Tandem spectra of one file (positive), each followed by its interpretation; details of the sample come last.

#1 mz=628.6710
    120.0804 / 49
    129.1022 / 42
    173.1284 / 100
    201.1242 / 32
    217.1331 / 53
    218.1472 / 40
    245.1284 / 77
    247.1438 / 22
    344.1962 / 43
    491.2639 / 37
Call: Fragments with one fitting formula: 120.0804 C8H10N+. Retention time: 356 s.

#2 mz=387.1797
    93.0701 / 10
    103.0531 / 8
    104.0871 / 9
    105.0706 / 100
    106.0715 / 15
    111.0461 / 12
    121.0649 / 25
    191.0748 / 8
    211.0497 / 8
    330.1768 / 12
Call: Tentatively Cc1ccc(C2OC3COC(c4ccc(C)cc4)OC3C(C(O)CO)O2)cc1 (C22H26O6, [M+H]+). (p = 0.68). Retention time: 427 s.
Assigned peaks: 93.0701 C7H9+ | 105.0706 C8H9+ | 121.0649 C8H9O+
Ranked candidates for C22H26O6 [M+H]+: Cc1ccc(C2OC3COC(c4ccc(C)cc4)OC3C(C(O)CO)O2)cc1, p=0.68 | none of these, p=0.32

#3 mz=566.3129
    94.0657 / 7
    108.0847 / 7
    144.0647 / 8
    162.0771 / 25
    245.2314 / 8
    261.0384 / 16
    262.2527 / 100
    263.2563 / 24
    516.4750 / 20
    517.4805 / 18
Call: Fragments with one fitting formula: 144.0647 C6H10NO3+, 94.0657 C6H8N+. Retention time: 650 s.

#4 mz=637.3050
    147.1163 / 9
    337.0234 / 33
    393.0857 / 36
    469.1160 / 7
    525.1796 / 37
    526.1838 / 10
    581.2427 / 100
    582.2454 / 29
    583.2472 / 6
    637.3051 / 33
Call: Best ion formula, uncertain: C33H51O8P2+. (p = 0.58). Retention time: 661 s.
Assigned peaks: 147.1163 C11H15+ | 337.0234 C11H15O8P2+ | 393.0857 C15H23O8P2+ | 469.1160 C21H27O8P2+ | 525.1796 C25H35O8P2+ | 581.2427 C29H43O8P2+ | 637.3051 C33H51O8P2+ precursor
Ranked candidates for C33H50O8P2 [M+H]+: CC(C)(C)c1ccc(OP2(=O)OCC3(CO2)COP(=O)(Oc2ccc(C(C)(C)C)cc2C(C)(C)C)OC3)c(C(C)(C)C)c1, p=0.47 | none of these, p=0.53

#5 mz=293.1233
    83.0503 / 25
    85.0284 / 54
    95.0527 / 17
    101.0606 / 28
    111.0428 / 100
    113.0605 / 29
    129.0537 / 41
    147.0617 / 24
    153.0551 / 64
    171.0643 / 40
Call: Best ion formula, uncertain: C12H21O8+. A better scan would help confirm this. Retention time: 349 s.

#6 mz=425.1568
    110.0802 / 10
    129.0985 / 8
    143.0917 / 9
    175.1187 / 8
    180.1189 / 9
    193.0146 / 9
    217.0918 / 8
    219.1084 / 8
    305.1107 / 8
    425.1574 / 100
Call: Best ion formula, uncertain: C22H26NaO7+. Another ion of the same compound would help confirm this. Retention time: 423 s.

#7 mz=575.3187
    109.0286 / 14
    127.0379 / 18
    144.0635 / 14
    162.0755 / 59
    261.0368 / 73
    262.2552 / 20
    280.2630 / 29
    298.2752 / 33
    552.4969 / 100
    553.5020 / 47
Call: Fragments with one fitting formula: 109.0286 C6H5O2+. Retention time: 626 s.

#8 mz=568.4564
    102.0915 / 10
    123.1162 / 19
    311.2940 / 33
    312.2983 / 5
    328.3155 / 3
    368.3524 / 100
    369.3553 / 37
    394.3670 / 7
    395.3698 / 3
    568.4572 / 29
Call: Ion C33H62NO6+, likely [M+H]+ of C33H61NO6; structure open. (p = 0.84). Retention time: 614 s.
Assigned peaks: 102.0915 C5H12NO+ | 123.1162 C9H15+ | 311.2940 C20H39O2+ | 368.3524 C23H46NO2+ | 394.3670 C25H48NO2+ | 568.4572 C33H62NO6+ precursor
Ranked candidates for C33H61NO6 [M+H]+: CCCCCCCCCCCCCCCCCC(=O)OCCN1C(C)(C)CC(OC(=O)CCC(=O)O)CC1(C)C (in silico), p=0.21 | none of these, p=0.79

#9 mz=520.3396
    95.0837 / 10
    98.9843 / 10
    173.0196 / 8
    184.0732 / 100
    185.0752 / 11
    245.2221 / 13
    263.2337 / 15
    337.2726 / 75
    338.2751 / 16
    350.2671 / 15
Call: Ion C26H51NO7P+, likely [M+H]+ of C26H50NO7P; structure open. (p = 0.72). Retention time: 505 s.
Assigned peaks: 98.9843 H4O4P+ | 184.0732 C5H15NO4P+ | 337.2726 C21H37O3+ | 350.2671 C21H36NO3+

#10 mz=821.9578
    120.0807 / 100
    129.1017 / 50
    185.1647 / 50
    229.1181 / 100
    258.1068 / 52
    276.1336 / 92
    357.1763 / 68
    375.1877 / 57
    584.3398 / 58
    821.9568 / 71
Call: Fragments with one fitting formula: 120.0807 C8H10N+. Retention time: 374 s.

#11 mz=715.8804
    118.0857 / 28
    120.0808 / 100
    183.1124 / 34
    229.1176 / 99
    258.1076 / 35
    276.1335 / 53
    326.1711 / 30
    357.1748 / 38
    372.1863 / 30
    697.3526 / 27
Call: Fragments with one fitting formula: 120.0808 C8H10N+, 118.0857 C5H12NO2+. Retention time: 366 s.

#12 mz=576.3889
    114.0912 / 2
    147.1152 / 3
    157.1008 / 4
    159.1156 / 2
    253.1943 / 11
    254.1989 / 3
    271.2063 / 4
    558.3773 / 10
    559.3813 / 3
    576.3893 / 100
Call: Tentatively 3beta-{O-glucopyranosyloxy}-22alphaN-spirosol-5-ene, CC1CCC2(NC1)OC1CC3C4CC=C5CC(OC6OC(CO)C(O)C(O)C6O)CCC5(C)C4CCC3(C)C1C2C or a related isomer (C33H53NO7, [M+H]+). Class: Steroids and steroid derivatives. (p = 0.55). Retention time: 341 s.
Assigned peaks: 114.0912 C6H12NO+ | 157.1008 C12H13+ | 253.1943 C19H25+ | 271.2063 C19H27O+ | 558.3773 C33H52NO6+ | 576.3893 C33H54NO7+ precursor
Ranked candidates for C33H53NO7 [M+H]+: 3beta-{O-glucopyranosyloxy}-22alphaN-spirosol-5-ene, CC1CCC2(NC1)OC1CC3C4CC=C5CC(OC6OC(CO)C(O)C(O)C6O)CCC5(C)C4CCC3(C)C1C2C, p=0.55 | none of these, p=0.45

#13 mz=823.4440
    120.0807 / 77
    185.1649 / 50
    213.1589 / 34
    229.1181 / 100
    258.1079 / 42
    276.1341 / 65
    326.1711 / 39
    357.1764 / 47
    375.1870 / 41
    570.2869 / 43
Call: Fragments with one fitting formula: 120.0807 C8H10N+. Retention time: 398 s.

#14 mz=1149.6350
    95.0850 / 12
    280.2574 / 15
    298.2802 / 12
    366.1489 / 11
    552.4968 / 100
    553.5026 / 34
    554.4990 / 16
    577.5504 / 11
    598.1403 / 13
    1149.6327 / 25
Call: Fragments with one fitting formula: 95.0850 C7H11+. Retention time: 623 s.

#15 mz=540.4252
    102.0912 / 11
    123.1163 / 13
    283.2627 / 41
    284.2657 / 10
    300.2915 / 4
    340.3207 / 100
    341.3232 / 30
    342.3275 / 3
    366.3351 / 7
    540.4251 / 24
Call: Ion C31H58NO6+, likely [M+H]+ of C31H57NO6; structure open. (p = 0.81). Retention time: 574 s.
Assigned peaks: 102.0912 C5H12NO+ | 123.1163 C9H15+ | 283.2627 C18H35O2+ | 340.3207 C21H42NO2+ | 366.3351 C23H44NO2+ | 540.4251 C31H58NO6+ precursor
Ranked candidates for C31H57NO6 [M+H]+: CCCCCCCCCCCCCCCC(=O)OCCN1C(C)(C)CC(OC(=O)CCC(=O)O)CC1(C)C (in silico), p=0.23 | none of these, p=0.77

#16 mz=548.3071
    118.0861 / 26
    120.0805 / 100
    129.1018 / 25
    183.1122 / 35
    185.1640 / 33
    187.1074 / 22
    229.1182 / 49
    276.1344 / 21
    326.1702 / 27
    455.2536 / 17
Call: Fragments with one fitting formula: 120.0805 C8H10N+, 118.0861 C5H12NO2+. Retention time: 376 s.

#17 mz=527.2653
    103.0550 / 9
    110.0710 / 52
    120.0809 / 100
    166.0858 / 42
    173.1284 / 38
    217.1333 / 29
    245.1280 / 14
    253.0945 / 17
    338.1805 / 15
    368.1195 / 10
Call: Fragments with one fitting formula: 120.0809 C8H10N+, 110.0710 C5H8N3+, 103.0550 C8H7+. Retention time: 355 s.

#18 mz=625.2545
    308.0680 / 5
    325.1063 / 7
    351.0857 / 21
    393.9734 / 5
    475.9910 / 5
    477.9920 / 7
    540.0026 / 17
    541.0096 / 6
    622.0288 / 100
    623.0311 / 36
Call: The ion is C36H37N2O8+. Much of the strong signal is not assigned to this ion. Retention time: 414 s.

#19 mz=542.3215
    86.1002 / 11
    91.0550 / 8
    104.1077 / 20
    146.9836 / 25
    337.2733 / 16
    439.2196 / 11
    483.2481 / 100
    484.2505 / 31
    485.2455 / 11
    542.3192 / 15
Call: Tentatively the lipid LPC 18:2 (C26H50NO7P, [M+Na]+). (p = 0.58). Retention time: 509 s.
Assigned peaks: 91.0550 C7H7+ | 104.1077 C5H14NO+ | 146.9836 C4H4O4P+ | 337.2733 C21H37O3+ | 439.2196 C21H37NaO6P+ | 483.2481 C23H41NaO7P+ | 542.3192 C26H50NNaO7P+ precursor

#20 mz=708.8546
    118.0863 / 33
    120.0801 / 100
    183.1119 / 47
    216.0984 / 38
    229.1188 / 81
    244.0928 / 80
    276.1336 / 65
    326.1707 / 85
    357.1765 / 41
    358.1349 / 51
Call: Fragments with one fitting formula: 120.0801 C8H10N+, 118.0863 C5H12NO2+. Retention time: 389 s.

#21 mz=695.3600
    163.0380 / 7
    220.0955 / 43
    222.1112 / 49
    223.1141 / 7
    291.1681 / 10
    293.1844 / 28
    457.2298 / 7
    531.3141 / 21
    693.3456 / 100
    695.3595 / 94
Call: Ion C37H51N4O9+, likely [M+H]+ of C37H50N4O9; structure open. (p = 0.92). Retention time: 296 s.
Assigned peaks: 163.0380 C9H7O3+ | 222.1112 C12H16NO3+ | 293.1844 C16H25N2O3+ | 457.2298 C20H33N4O8+ | 695.3595 C37H51N4O9+ precursor
Ranked candidates for C37H50N4O9 [M+H]+: O=C(CCc1ccc(O)c(O)c1)NCCCNCCCCN(CCCNC(=O)CCc1ccc(O)c(O)c1)C(=O)CCc1ccc(O)c(O)c1 (in silico), p=0.18 | NCCCN(CCCCN(CCCNC(=O)CCc1ccc(O)c(O)c1)C(=O)CCc1ccc(O)c(O)c1)C(=O)CCc1ccc(O)c(O)c1, p=0.17 | NCCCNCCCCNCCC(C(=O)CCc1ccc(O)c(O)c1)N(C(=O)CCc1ccc(O)c(O)c1)C(=O)CCc1ccc(O)c(O)c1, p=0.05 | none of these, p=0.60

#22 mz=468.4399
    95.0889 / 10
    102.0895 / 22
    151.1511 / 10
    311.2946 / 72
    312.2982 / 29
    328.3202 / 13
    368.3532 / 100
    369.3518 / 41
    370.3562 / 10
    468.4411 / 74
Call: Tentatively CCCCCCCCCCCCCCCCCC(=O)OCCN1C(C)(C)CC(O)CC1(C)C or a related isomer (C29H57NO3, [M+H]+). Class: Fatty Acyls. (p = 0.56). Retention time: 605 s.
Assigned peaks: 311.2946 C20H39O2+ | 328.3202 C20H42NO2+ | 368.3532 C23H46NO2+ | 369.3518 C27H45+ | 468.4411 C29H58NO3+ precursor
Ranked candidates for C29H57NO3 [M+H]+: CCCCCCCCCCCCCCCCCC(=O)OCCN1C(C)(C)CC(O)CC1(C)C, p=0.56 | none of these, p=0.44

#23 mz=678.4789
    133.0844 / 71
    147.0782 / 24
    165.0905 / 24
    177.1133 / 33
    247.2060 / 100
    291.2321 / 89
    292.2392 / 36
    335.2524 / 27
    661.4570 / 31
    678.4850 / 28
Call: Best ion formula, uncertain: C35H68NO11+. A better scan would help confirm this. Retention time: 566 s.

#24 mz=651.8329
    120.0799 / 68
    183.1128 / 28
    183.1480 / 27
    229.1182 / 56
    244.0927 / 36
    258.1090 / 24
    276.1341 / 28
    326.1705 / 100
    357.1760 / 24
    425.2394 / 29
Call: Fragments with one fitting formula: 120.0799 C8H10N+. Retention time: 391 s.

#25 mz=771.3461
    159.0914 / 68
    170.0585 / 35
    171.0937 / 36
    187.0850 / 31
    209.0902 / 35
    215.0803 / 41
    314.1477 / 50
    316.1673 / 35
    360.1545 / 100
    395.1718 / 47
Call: Fragments with one fitting formula: 159.0914 C10H11N2+. Retention time: 337 s.

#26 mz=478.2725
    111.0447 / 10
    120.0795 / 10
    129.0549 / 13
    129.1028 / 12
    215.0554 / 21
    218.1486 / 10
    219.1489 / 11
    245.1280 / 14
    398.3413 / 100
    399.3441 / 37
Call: Fragments with one fitting formula: 129.0549 C6H9O3+, 111.0447 C6H7O2+. Retention time: 360 s.

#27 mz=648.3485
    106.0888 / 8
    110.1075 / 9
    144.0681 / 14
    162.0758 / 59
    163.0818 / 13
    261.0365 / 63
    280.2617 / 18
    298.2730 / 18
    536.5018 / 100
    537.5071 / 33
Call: Unknown. Retention time: 608 s.

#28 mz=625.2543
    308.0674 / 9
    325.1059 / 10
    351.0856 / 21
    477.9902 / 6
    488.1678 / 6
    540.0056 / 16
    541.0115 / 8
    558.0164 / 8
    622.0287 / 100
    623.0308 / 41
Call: Best ion formula, uncertain: C36H37N2O8+. Much of the strong signal is not assigned to this ion. Retention time: 413 s.

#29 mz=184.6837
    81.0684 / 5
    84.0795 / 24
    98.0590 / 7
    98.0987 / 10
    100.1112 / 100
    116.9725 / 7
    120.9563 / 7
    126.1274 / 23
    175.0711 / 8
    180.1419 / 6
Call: Unassigned. Retention time: 319 s.

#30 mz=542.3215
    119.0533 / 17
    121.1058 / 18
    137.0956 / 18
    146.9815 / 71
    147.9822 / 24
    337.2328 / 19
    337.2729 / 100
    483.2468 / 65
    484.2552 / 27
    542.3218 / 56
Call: Tentatively the lipid LPC 18:2 (C26H50NO7P, [M+Na]+). (p = 0.58). Retention time: 501 s.
Assigned peaks: 137.0956 C9H13O+ | 146.9815 C2H5NaO4P+ | 337.2328 C18H34NaO4+ | 483.2468 C23H41NaO7P+ | 542.3218 C26H50NNaO7P+ precursor

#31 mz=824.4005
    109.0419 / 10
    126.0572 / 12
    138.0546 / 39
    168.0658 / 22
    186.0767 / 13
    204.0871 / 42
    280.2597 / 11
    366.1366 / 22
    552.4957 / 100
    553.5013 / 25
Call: Fragments with one fitting formula: 168.0658 C8H10NO3+. Retention time: 653 s.

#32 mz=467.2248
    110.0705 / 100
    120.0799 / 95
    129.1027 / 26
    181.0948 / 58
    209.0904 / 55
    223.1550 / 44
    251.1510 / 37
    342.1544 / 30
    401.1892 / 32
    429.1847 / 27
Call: Fragments with one fitting formula: 120.0799 C8H10N+, 110.0705 C5H8N3+. Retention time: 329 s.

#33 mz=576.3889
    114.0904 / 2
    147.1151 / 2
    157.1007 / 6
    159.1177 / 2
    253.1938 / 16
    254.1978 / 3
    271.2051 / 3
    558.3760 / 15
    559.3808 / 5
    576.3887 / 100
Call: Tentatively 3beta-{O-glucopyranosyloxy}-22alphaN-spirosol-5-ene, CC1CCC2(NC1)OC1CC3C4CC=C5CC(OC6OC(CO)C(O)C(O)C6O)CCC5(C)C4CCC3(C)C1C2C or a related isomer (C33H53NO7, [M+H]+). Class: Steroids and steroid derivatives. (p = 0.55). Retention time: 342 s.
Assigned peaks: 114.0904 C6H12NO+ | 157.1007 C12H13+ | 253.1938 C19H25+ | 271.2051 C19H27O+ | 558.3760 C33H52NO6+ | 576.3887 C33H54NO7+ precursor
Ranked candidates for C33H53NO7 [M+H]+: 3beta-{O-glucopyranosyloxy}-22alphaN-spirosol-5-ene, CC1CCC2(NC1)OC1CC3C4CC=C5CC(OC6OC(CO)C(O)C(O)C6O)CCC5(C)C4CCC3(C)C1C2C, p=0.55 | none of these, p=0.45

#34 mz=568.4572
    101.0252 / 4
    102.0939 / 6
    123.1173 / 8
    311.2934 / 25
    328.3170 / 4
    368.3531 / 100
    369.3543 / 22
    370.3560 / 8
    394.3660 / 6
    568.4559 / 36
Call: Ion C33H62NO6+, likely [M+H]+ of C33H61NO6; structure open. A better scan would help confirm this. (p = 0.79). Retention time: 614 s.
Assigned peaks: 123.1173 C9H15+ | 311.2934 C20H39O2+ | 368.3531 C23H46NO2+ | 394.3660 C25H48NO2+ | 568.4559 C33H62NO6+ precursor
Ranked candidates for C33H61NO6 [M+H]+: CCCCCCCCCCCCCCCCCC(=O)OCCN1C(C)(C)CC(OC(=O)CCC(=O)O)CC1(C)C (in silico), p=0.15 | none of these, p=0.85

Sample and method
Sample origin: Solanum tuberosum
MS platform: maXis Impact
Sample: material: potato tuber; treatment: Steamed; flesh color: White; method: C18 reversed-phase, positive polarity, maXis Impact; strain: Russet Burbank
Title: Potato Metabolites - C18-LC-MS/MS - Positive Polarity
